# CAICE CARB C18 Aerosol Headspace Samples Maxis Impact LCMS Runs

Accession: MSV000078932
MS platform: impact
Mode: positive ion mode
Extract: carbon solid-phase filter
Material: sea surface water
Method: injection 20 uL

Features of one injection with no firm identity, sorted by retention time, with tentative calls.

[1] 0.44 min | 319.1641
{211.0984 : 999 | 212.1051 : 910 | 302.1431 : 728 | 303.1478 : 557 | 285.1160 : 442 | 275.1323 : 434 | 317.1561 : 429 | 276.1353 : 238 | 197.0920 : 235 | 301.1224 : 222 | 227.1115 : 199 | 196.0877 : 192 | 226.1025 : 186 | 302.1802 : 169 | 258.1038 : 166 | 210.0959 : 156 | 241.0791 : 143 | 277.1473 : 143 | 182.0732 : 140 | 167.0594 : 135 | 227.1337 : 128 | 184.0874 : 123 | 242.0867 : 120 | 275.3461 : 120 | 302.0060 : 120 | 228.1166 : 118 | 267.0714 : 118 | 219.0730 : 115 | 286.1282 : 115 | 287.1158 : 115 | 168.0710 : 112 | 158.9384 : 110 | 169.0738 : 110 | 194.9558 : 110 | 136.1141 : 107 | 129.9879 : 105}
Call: Best ion formula, uncertain: C17H23N2O4+. This spectrum alone may not be enough to confirm it. Much of the strong signal is not assigned to this ion.

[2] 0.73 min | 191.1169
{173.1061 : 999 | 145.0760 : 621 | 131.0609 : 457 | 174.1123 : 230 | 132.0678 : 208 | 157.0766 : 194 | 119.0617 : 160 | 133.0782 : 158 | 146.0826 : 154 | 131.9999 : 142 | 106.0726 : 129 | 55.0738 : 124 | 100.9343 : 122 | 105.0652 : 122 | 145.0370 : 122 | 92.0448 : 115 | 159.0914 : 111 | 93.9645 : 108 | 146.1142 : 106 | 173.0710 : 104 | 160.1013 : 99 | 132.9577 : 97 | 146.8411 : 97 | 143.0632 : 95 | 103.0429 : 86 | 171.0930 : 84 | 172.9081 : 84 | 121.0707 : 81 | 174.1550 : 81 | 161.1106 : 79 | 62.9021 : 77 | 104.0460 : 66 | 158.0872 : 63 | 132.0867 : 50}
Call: Precursor loses H2O to 173.1061, CH4O to 159.0914, C2H6O to 145.0760. Ranked ion formulas (unconfirmed): C11H15N2O+ 0.93. If right, neutral C11H14N2O, [M+H]+. Under C11H15N2O+: peaks explained: 173.1061 C11H13N2+, 159.0914 C10H11N2+, 157.0766 C10H9N2+, 145.0760 C9H9N2+, 131.0609 C8H7N2+, 119.0617 C7H7N2+.

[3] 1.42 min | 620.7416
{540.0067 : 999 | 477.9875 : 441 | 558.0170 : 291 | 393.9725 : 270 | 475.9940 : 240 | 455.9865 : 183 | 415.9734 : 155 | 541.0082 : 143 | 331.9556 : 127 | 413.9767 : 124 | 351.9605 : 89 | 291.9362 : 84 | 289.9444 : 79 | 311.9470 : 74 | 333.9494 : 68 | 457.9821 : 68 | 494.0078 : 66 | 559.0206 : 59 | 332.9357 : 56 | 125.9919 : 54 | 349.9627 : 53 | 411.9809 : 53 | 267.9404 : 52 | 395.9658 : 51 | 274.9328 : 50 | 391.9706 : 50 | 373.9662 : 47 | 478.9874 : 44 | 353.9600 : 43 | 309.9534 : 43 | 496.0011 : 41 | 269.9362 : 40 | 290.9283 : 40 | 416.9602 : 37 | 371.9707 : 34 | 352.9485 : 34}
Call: Likely inorganic or metal-containing ion.

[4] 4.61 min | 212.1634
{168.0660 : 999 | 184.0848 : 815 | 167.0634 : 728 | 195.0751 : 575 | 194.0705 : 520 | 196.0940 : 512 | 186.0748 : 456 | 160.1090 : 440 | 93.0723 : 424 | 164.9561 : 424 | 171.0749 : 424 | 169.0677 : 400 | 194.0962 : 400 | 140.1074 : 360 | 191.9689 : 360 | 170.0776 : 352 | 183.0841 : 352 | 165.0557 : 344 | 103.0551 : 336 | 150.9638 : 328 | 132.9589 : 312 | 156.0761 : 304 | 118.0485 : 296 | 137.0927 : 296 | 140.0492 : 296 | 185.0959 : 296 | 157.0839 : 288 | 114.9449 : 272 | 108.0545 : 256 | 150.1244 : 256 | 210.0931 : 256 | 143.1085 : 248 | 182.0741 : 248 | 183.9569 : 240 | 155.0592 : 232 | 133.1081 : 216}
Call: Best ion formula, uncertain: C12H22NO2+. Much of the strong signal is not assigned to this ion.

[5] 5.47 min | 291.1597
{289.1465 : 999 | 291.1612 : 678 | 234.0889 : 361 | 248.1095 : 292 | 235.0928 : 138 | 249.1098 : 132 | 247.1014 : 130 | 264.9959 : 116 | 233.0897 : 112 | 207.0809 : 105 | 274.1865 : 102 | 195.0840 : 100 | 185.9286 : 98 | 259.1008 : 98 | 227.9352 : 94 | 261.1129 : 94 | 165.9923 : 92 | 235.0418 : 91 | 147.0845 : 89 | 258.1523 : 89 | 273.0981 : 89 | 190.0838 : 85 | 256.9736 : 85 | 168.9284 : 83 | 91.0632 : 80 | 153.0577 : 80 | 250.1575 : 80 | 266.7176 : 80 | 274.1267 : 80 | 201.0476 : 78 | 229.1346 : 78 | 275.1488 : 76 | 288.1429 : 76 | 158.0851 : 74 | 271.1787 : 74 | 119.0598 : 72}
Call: Ranked ion formulas (unconfirmed): C17H23O4+ 0.14.

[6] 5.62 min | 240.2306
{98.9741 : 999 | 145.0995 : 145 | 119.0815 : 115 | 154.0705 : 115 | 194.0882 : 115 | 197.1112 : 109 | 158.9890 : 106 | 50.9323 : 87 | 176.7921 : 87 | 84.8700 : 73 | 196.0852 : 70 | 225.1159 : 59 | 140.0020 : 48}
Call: Best ion formula, uncertain: C15H30NO+. May be an in-source fragment. Much of the strong signal is not assigned to this ion.

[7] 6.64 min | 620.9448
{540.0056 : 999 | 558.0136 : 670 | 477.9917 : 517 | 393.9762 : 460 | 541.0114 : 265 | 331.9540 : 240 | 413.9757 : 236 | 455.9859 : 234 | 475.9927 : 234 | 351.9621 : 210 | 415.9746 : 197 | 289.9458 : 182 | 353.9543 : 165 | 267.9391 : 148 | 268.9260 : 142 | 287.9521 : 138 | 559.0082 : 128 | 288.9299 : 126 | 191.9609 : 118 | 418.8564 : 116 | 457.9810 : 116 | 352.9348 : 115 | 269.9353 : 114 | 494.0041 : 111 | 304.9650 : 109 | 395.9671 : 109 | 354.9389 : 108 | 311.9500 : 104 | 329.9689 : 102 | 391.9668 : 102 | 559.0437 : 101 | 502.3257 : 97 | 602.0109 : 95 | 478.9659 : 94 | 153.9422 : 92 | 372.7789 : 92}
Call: Likely inorganic or metal-containing ion.

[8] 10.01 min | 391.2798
{149.0241 : 999 C8H5O3+ | 150.0259 : 131 | 122.0358 : 97 | 104.9924 : 95 | 281.1786 : 93 | 184.8972 : 91 | 309.1148 : 86 | 312.1435 : 86 | 346.3111 : 86 | 389.2469 : 83 | 123.0815 : 81 C8H11O+ | 127.1340 : 81 | 180.9492 : 79 | 121.0297 : 76 C7H5O2+ | 167.0374 : 74 | 151.0303 : 72 | 161.0317 : 62 | 163.1584 : 62 | 184.9784 : 59 | 267.0104 : 57 | 226.1288 : 52 | 321.1414 : 47 | 228.1484 : 45 | 186.8873 : 43 | 304.2992 : 41 | 363.2658 : 41 | 284.8080 : 40 | 376.2584 : 35}
Call: Likely formula C24H38O4 ([M+H]+, ion C24H39O4+).
